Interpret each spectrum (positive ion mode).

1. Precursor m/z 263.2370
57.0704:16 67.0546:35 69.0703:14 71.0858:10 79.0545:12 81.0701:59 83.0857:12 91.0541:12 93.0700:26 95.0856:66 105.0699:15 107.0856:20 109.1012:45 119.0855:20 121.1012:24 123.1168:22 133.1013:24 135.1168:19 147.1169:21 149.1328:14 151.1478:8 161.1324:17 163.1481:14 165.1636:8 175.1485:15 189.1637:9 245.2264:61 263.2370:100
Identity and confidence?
Ion formula C18H31O+; adduct and structure open. Likely class: Fatty Acyls. Estimated probability 1.00. Observed at 4.9 min.
Annotated peaks: 57.0704 C4H9+; 67.0546 C5H7+; 69.0703 C5H9+; 71.0858 C5H11+; 79.0545 C6H7+; 81.0701 C6H9+; 83.0857 C6H11+; 91.0541 C7H7+; 93.0700 C7H9+; 95.0856 C7H11+; 105.0699 C8H9+; 107.0856 C8H11+; 109.1012 C8H13+; 119.0855 C9H11+; 123.1168 C9H15+; 133.1013 C10H13+; 135.1168 C10H15+; 147.1169 C11H15+; 149.1328 C11H17+; 151.1478 C11H19+; 161.1324 C12H17+; 163.1481 C12H19+; 165.1636 C12H21+ loss of C6H10O; 175.1485 C13H19+ loss of C5H12O; 189.1637 C14H21+ loss of C4H10O; 245.2264 C18H29+ loss of H2O; 263.2370 C18H31O+ (precursor)

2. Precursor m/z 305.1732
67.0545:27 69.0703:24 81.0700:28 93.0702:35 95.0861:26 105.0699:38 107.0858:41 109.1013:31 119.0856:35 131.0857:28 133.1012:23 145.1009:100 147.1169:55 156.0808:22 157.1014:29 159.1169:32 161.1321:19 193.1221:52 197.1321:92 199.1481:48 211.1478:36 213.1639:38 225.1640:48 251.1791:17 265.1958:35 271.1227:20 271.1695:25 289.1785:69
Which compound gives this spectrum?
By mass alone: 161.1321 C12H17+, 159.1169 C12H15+, 157.1014 C12H13+, 156.0808 C11H10N+, 147.1169 C11H15+, 145.1009 C11H13+, 133.1012 C10H13+, 131.0857 C10H11+, 119.0856 C9H11+, 109.1013 C8H13+, 107.0858 C8H11+, 105.0699 C8H9+, 93.0702 C7H9+, 81.0700 C6H9+, 69.0703 C5H9+, 67.0545 C5H7+. Observed at 4.6 min.

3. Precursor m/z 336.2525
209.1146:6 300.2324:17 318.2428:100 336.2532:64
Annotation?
Tentative composition C20H34NO3+. Estimated probability 0.84. Observed at 4.5 min.
Annotated peaks: 300.2324 C20H30NO+ loss of 2 H2O; 318.2428 C20H32NO2+ loss of H2O; 336.2532 C20H34NO3+ (precursor)

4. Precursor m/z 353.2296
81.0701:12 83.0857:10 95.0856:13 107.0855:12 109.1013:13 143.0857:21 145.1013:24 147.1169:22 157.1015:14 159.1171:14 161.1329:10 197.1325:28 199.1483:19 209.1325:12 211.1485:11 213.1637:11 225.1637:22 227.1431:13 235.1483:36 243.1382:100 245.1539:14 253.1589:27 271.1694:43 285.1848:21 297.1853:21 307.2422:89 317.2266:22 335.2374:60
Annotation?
Tentative composition C18H34NaO5+. Another ion of the same compound would help confirm this. Observed at 4.6 min.

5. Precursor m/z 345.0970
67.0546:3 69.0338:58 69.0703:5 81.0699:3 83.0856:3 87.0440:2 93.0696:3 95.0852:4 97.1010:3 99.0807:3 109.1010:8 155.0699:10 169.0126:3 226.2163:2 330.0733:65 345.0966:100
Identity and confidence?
Likely Eupatilin, COc1ccc(-c2cc(=O)c3c(O)c(OC)c(O)cc3o2)cc1OC (C18H16O7, [M+H]+). Estimated probability 0.75. Observed at 4.9 min.
Annotated peaks: 69.0338 C4H5O+; 69.0703 C5H9+; 81.0699 C6H9+; 83.0856 C6H11+; 93.0696 C7H9+; 95.0852 C7H11+; 99.0807 C6H11O+; 155.0699 C8H11O3+; 330.0733 C17H14O7+•; 345.0966 C18H17O7+ (precursor)
Chance of each structure for C18H16O7 [M+H]+: Eupatilin, COc1ccc(-c2cc(=O)c3c(O)c(OC)c(O)cc3o2)cc1OC: 75%; Nevadensin, COc1ccc(-c2cc(=O)c3c(O)c(OC)c(O)c(OC)c3o2)cc1: 3%; other: 22%

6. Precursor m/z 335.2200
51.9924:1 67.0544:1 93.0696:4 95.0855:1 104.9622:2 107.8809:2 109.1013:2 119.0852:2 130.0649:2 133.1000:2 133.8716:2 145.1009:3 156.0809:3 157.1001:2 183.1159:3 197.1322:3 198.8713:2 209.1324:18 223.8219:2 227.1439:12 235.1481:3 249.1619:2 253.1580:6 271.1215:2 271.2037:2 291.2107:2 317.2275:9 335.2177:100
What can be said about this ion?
Tentative composition C18H32NaO4+. This scan alone may not settle the call. Observed at 4.6 min.

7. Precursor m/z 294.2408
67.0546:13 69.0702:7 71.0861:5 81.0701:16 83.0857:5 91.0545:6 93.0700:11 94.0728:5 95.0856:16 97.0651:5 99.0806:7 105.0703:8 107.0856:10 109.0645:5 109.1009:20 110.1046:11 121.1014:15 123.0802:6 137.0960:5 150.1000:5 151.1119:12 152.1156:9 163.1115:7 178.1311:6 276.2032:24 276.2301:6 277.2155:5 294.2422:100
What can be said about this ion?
Mass differences fit H2O to 276.2301. By mass alone: 163.1115 C11H15O+, 137.0960 C9H13O+, 123.0802 C8H11O+, 109.1009 C8H13+, 109.0645 C7H9O+, 107.0856 C8H11+, 99.0806 C6H11O+, 93.0700 C7H9+, 91.0545 C7H7+, 83.0857 C6H11+, 81.0701 C6H9+, 69.0702 C5H9+, 67.0546 C5H7+. Observed at 4.6 min.

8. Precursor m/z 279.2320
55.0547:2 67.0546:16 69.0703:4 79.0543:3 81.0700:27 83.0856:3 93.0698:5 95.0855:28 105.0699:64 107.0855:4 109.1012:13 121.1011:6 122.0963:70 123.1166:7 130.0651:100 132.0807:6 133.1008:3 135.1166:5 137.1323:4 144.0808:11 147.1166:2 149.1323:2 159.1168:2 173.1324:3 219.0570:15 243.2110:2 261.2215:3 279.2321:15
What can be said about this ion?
Ion formula C18H31O2+; adduct and structure open. Observed at 4.8 min.

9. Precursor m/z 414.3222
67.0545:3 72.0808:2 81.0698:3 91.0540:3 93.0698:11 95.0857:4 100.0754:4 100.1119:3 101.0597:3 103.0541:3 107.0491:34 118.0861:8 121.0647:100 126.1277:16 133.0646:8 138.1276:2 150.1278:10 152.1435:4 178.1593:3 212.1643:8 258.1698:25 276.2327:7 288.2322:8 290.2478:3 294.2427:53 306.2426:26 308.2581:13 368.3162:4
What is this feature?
Tentative composition C23H44NO5+. This scan alone may not settle the call. Estimated probability 0.75. Observed at 5.0 min.
Annotated peaks: 93.0698 C7H9+; 100.0754 C5H10NO+; 107.0491 C7H7O+; 118.0861 C5H12NO2+; 121.0647 C8H9O+; 126.1277 C8H16N+; 133.0646 C9H9O+; 150.1278 C10H16N+; 212.1643 C12H22NO2+; 258.1698 C13H24NO4+; 294.2427 C18H32NO2+; 308.2581 C19H34NO2+; 368.3162 C22H42NO3+ loss of CH2O2

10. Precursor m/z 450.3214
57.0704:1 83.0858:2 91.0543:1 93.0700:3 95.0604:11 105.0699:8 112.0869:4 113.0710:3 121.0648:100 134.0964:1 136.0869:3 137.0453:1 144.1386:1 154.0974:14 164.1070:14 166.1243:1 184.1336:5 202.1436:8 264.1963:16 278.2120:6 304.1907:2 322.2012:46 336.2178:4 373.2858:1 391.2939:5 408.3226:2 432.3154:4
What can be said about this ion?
Formula candidates: C26H44NO5+ 0.83. Assuming C26H44NO5+: fragment formulas: 336.2178 C19H30NO4+, 322.2012 C18H28NO4+, 278.2120 C17H28NO2+, 264.1963 C16H26NO2+, 202.1436 C10H20NO3+, 184.1336 C10H18NO2+, 164.1070 C10H14NO+, 121.0648 C8H9O+, 105.0699 C8H9+. Observed at 4.8 min.

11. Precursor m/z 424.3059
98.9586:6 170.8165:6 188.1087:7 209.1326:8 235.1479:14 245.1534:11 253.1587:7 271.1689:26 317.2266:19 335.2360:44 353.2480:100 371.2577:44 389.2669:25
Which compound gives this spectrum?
Tentatively 7-Ketodeoxycholic acid, CC(CCC(=O)O)C1CCC2C3C(=O)CC4CC(O)CCC4(C)C3CC(O)C12C (C24H38O5, [M+NH4]+). Likely class: Steroids and steroid derivatives. Estimated probability 0.63. Observed at 4.6 min.
Annotated peaks: 209.1326 C16H17+; 353.2480 C24H33O2+ loss of H9NO3; 371.2577 C24H35O3+ loss of 2 H2O + NH3
Chance of each structure for C24H38O5 [M+NH4]+: 7-Ketodeoxycholic acid, CC(CCC(=O)O)C1CCC2C3C(=O)CC4CC(O)CCC4(C)C3CC(O)C12C: 63%; other: 37%

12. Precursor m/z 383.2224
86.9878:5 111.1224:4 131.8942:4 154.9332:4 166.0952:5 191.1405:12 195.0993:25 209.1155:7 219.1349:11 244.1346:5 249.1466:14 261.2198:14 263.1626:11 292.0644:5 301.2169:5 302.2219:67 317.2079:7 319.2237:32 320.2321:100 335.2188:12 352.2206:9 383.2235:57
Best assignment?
Tentative composition C24H31O4+. This scan alone may not settle the call. Observed at 5.0 min.

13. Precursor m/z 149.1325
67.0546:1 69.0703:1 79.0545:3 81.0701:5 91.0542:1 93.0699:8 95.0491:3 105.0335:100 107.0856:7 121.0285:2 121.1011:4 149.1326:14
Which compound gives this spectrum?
Ion formula C11H17+; adduct and structure open. This scan alone may not settle the call. Observed at 4.5 min.

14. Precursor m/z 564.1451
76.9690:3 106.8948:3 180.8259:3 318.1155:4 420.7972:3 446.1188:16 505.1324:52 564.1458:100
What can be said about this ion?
Formula candidates: C31H27NNaO6S+ 0.10. Observed at 4.7 min.

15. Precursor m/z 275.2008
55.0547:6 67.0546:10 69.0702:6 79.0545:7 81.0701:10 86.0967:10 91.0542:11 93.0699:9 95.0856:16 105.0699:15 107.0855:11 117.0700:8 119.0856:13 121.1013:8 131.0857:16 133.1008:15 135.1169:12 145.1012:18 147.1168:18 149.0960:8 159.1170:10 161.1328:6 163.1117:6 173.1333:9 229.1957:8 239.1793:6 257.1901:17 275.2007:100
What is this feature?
Mass differences fit H2O to 257.1901, 2 H2O to 239.1793, CH2O2 to 229.1957. By mass alone: 163.1117 C11H15O+, 161.1328 C12H17+, 159.1170 C12H15+, 149.0960 C10H13O+, 147.1168 C11H15+, 145.1012 C11H13+, 135.1169 C10H15+, 133.1008 C10H13+, 131.0857 C10H11+, 119.0856 C9H11+, 117.0700 C9H9+, 107.0855 C8H11+, 105.0699 C8H9+, 95.0856 C7H11+, 93.0699 C7H9+, 91.0542 C7H7+, 86.0967 C5H12N+, 81.0701 C6H9+, 79.0545 C6H7+, 69.0702 C5H9+, 67.0546 C5H7+, 55.0547 C4H7+. Observed at 4.5 min.

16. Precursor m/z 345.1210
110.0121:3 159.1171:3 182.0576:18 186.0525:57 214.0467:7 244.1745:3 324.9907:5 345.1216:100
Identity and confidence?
By mass alone: 159.1171 C12H15+. Formula candidates: C14H22N2O6P+ 0.22; C12H25O9S+ 0.09. Observed at 4.5 min.

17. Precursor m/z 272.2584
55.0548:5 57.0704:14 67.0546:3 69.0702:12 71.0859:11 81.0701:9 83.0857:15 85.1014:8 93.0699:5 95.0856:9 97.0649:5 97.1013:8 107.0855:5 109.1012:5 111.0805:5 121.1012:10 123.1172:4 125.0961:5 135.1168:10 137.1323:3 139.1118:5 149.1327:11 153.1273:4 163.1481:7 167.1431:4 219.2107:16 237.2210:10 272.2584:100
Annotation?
Likely formula C16H30O2 ([M+NH4]+, ion C16H34NO2+). Estimated probability 0.77. Observed at 4.6 min.
Annotated peaks: 55.0548 C4H7+; 57.0704 C4H9+; 67.0546 C5H7+; 69.0702 C5H9+; 71.0859 C5H11+; 81.0701 C6H9+; 83.0857 C6H11+; 85.1014 C6H13+; 93.0699 C7H9+; 95.0856 C7H11+; 97.0649 C6H9O+; 97.1013 C7H13+; 107.0855 C8H11+; 109.1012 C8H13+; 111.0805 C7H11O+; 123.1172 C9H15+; 125.0961 C8H13O+; 135.1168 C10H15+; 137.1323 C10H17+; 139.1118 C9H15O+; 149.1327 C11H17+; 219.2107 C16H27+ loss of 2 H2O + NH3; 237.2210 C16H29O+ loss of H2O + NH3; 272.2584 C16H34NO2+ (precursor)

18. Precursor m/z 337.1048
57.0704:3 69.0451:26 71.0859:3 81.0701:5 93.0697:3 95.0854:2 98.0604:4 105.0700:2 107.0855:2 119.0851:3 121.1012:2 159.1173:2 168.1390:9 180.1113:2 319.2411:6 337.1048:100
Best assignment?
Tentative composition C18H18NaO5+. The call may need more than this one scan. Observed at 4.7 min.

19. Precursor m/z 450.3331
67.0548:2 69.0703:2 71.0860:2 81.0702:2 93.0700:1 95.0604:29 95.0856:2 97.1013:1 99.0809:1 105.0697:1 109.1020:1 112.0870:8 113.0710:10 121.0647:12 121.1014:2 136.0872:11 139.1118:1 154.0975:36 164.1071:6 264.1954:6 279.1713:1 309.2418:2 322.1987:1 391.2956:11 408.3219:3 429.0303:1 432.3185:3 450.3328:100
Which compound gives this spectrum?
Tentative composition C25H44N3O4+. Estimated probability 0.59. Observed at 4.6 min.
Annotated peaks: 67.0548 C5H7+; 69.0703 C5H9+; 71.0860 C5H11+; 81.0702 C6H9+; 95.0604 C5H7N2+; 95.0856 C7H11+; 112.0870 C5H10N3+; 113.0710 C5H9N2O+; 121.0647 C8H9O+; 136.0872 C7H10N3+; 154.0975 C7H12N3O+; 164.1071 C10H14NO+; 264.1954 C16H26NO2+; 309.2418 C19H33O3+; 391.2956 C23H39N2O3+ loss of C2H5NO; 408.3219 C23H42N3O3+ loss of C2H2O; 450.3328 C25H44N3O4+ (precursor)

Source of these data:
Source given for the study: environmental samples
Mass spectrometer: Q Exactive
This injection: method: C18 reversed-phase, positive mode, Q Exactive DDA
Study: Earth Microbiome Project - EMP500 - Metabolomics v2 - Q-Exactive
